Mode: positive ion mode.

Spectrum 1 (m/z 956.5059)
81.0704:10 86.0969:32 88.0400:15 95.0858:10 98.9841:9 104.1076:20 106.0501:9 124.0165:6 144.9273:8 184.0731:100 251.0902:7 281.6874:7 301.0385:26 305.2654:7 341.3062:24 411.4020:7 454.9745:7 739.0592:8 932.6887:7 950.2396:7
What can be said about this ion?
By mass alone: 106.0501 C3H8NO3+, 104.1076 C5H14NO+, 95.0858 C7H11+, 88.0400 C3H6NO2+, 86.0969 C5H12N+, 81.0704 C6H9+. Often a marker: 104.1076 (choline); isomers are possible.

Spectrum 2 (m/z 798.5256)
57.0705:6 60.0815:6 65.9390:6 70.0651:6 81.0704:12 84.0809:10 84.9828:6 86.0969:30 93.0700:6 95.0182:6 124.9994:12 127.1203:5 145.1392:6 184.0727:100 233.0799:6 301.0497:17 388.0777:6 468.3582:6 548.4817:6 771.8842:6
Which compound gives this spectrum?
[M+H]+ of C43H76NO10P; a weak lead is CCCCCCCCCCCCCCC(=O)OCC(COP(=O)([O-])OCC[N+](C)(C)C)OC(=O)CCCC=CCC1C=CC(=O)C1C=CC(O)CCCCC or something close to it. Class: Glycerophospholipids.
Peaks:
184.0727 C5H15NO4P+
124.9994 C2H6O4P+
93.0700 C7H9+
86.0969 C5H12N+
84.0809 C5H10N+
81.0704 C6H9+
70.0651 C4H8N+
60.0815 C3H10N+
57.0705 C4H9+

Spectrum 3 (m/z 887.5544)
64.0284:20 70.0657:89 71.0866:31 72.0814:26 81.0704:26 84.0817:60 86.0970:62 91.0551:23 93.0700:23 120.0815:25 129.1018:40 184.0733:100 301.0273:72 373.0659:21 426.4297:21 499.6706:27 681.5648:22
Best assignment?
By mass alone: 93.0700 C7H9+, 91.0551 C7H7+, 86.0970 C5H12N+, 81.0704 C6H9+, 72.0814 C4H10N+, 70.0657 C4H8N+. Often a marker: 91.0551 (benzyl or tropylium), 70.0657 (proline immonium); isomers are possible.

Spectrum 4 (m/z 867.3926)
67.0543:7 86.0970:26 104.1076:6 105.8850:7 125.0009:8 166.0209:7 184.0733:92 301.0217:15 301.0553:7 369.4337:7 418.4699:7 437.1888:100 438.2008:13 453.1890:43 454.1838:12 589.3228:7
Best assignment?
By mass alone: 104.1076 C5H14NO+, 86.0970 C5H12N+, 67.0543 C5H7+.

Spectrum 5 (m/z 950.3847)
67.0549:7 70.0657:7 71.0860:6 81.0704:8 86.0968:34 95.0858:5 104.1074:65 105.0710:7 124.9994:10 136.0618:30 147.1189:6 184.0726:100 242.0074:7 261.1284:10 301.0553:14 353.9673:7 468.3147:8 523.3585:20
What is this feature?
By mass alone: 136.0618 C5H6N5+, 104.1074 C5H14NO+, 95.0858 C7H11+, 86.0968 C5H12N+, 81.0704 C6H9+, 71.0860 C5H11+, 70.0657 C4H8N+, 67.0549 C5H7+. Often a marker: 136.0618 (protonated adenine), 104.1074 (choline); isomers are possible.

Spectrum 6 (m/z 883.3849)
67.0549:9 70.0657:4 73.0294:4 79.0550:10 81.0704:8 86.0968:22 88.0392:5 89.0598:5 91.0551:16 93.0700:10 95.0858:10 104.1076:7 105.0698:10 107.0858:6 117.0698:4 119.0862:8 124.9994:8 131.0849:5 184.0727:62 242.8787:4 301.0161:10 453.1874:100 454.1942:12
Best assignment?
By mass alone: 131.0849 C10H11+, 119.0862 C9H11+, 107.0858 C8H11+, 105.0698 C8H9+, 104.1076 C5H14NO+, 95.0858 C7H11+, 93.0700 C7H9+, 91.0551 C7H7+, 89.0598 C4H9O2+, 88.0392 C3H6NO2+, 86.0968 C5H12N+, 81.0704 C6H9+, 79.0550 C6H7+, 67.0549 C5H7+. Often a marker: 91.0551 (benzyl or tropylium); isomers are possible.

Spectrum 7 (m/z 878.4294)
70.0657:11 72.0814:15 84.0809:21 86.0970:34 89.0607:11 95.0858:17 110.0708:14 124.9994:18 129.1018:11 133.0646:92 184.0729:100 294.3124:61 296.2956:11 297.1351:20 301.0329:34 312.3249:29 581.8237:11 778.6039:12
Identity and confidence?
By mass alone: 110.0708 C5H8N3+, 95.0858 C7H11+, 86.0970 C5H12N+, 84.0809 C5H10N+, 72.0814 C4H10N+, 70.0657 C4H8N+. Often a marker: 84.0809 (lysine or pipecolate immonium); isomers are possible.

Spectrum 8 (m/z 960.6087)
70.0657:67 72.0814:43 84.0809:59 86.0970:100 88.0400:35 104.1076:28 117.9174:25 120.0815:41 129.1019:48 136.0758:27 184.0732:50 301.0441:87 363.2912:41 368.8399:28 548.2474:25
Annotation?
By mass alone: 136.0758 C8H10NO+, 104.1076 C5H14NO+, 88.0400 C3H6NO2+, 86.0970 C5H12N+, 84.0809 C5H10N+, 72.0814 C4H10N+, 70.0657 C4H8N+. Often a marker: 136.0758 (tyrosine immonium), 104.1076 (choline), 84.0809 (lysine or pipecolate immonium); isomers are possible.

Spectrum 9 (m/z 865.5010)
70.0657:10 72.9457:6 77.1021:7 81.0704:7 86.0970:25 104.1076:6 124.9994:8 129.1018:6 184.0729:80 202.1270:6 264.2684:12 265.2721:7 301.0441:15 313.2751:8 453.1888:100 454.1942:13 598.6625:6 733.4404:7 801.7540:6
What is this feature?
By mass alone: 104.1076 C5H14NO+, 86.0970 C5H12N+, 81.0704 C6H9+, 70.0657 C4H8N+.

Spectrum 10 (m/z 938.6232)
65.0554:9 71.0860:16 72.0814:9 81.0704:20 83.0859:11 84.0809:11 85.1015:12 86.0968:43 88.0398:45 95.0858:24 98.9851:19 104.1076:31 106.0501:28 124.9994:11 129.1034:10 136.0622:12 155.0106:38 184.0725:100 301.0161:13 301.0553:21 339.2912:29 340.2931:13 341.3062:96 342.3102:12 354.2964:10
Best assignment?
By mass alone: 106.0501 C3H8NO3+, 104.1076 C5H14NO+, 95.0858 C7H11+, 88.0398 C3H6NO2+, 86.0968 C5H12N+, 85.1015 C6H13+, 84.0809 C5H10N+, 83.0859 C6H11+, 81.0704 C6H9+, 72.0814 C4H10N+, 71.0860 C5H11+. Often a marker: 104.1076 (choline); isomers are possible.

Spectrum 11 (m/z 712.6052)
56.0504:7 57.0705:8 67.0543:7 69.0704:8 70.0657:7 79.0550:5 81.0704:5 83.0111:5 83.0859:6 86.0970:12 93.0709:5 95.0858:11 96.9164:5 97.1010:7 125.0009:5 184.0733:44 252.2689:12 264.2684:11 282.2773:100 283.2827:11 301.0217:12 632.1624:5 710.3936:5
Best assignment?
By mass alone: 97.1010 C7H13+, 95.0858 C7H11+, 86.0970 C5H12N+, 83.0859 C6H11+, 81.0704 C6H9+, 79.0550 C6H7+, 70.0657 C4H8N+, 69.0704 C5H9+, 67.0543 C5H7+, 57.0705 C4H9+.

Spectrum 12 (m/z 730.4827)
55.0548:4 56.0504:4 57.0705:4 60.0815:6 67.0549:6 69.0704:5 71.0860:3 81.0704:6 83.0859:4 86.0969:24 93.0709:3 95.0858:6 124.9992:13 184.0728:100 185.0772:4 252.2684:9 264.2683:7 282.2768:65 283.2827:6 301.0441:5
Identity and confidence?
By mass alone: 95.0858 C7H11+, 86.0969 C5H12N+, 81.0704 C6H9+, 69.0704 C5H9+, 67.0549 C5H7+, 60.0815 C3H10N+.

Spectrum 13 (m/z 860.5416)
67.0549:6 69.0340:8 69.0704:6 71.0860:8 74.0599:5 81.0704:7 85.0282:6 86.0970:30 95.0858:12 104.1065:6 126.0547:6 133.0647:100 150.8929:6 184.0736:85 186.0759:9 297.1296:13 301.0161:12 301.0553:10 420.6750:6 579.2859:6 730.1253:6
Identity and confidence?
Tentative composition C48H79NO10P+. Class: Glycerophospholipids.
Peaks:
184.0736 C5H15NO4P+
133.0647 C9H9O+
126.0547 C6H8NO2+
104.1065 C5H14NO+
95.0858 C7H11+
86.0970 C5H12N+
85.0282 C4H5O2+
81.0704 C6H9+
74.0599 C3H8NO+
71.0860 C5H11+
69.0704 C5H9+
69.0340 C4H5O+
67.0549 C5H7+

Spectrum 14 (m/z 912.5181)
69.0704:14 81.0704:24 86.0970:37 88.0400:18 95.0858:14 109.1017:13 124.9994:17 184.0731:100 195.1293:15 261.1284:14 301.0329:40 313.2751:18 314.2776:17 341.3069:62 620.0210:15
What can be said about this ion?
By mass alone: 109.1017 C8H13+, 95.0858 C7H11+, 88.0400 C3H6NO2+, 86.0970 C5H12N+, 81.0704 C6H9+, 69.0704 C5H9+.

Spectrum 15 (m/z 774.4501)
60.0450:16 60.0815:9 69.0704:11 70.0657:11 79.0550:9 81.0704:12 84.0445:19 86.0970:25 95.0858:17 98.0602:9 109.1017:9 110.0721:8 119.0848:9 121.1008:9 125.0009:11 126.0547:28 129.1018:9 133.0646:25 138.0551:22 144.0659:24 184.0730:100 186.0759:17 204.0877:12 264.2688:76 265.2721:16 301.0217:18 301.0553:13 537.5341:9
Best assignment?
By mass alone: 144.0659 C6H10NO3+, 138.0551 C7H8NO2+, 121.1008 C9H13+, 109.1017 C8H13+, 98.0602 C5H8NO+, 95.0858 C7H11+, 86.0970 C5H12N+, 84.0445 C4H6NO+, 81.0704 C6H9+, 79.0550 C6H7+, 70.0657 C4H8N+, 69.0704 C5H9+, 60.0815 C3H10N+, 60.0450 C2H6NO+. Often a marker: 84.0445 (glutamate or glutamine fragment); isomers are possible.

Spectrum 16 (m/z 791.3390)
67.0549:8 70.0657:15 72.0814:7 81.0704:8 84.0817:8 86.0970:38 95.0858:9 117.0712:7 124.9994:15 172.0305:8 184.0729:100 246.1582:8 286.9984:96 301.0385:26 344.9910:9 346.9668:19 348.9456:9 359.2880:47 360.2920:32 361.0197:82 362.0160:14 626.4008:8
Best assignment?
By mass alone: 95.0858 C7H11+, 86.0970 C5H12N+, 81.0704 C6H9+, 72.0814 C4H10N+, 70.0657 C4H8N+, 67.0549 C5H7+.

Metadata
Study organism: Rattus norvegicus
Instrument: Thermo Q Exactive HF-X Orbitrap
Preparation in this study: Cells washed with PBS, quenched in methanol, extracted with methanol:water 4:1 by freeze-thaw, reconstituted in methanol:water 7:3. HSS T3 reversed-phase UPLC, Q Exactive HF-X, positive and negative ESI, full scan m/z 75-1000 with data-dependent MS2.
Method: positive ion mode, reversed phase HSS T3
This injection: material: Rat H9C2 cell line; chromatography: Reversed phase; ACQUITY UPLC HSS T3 (100 x 2.1mm,1.8um)
Data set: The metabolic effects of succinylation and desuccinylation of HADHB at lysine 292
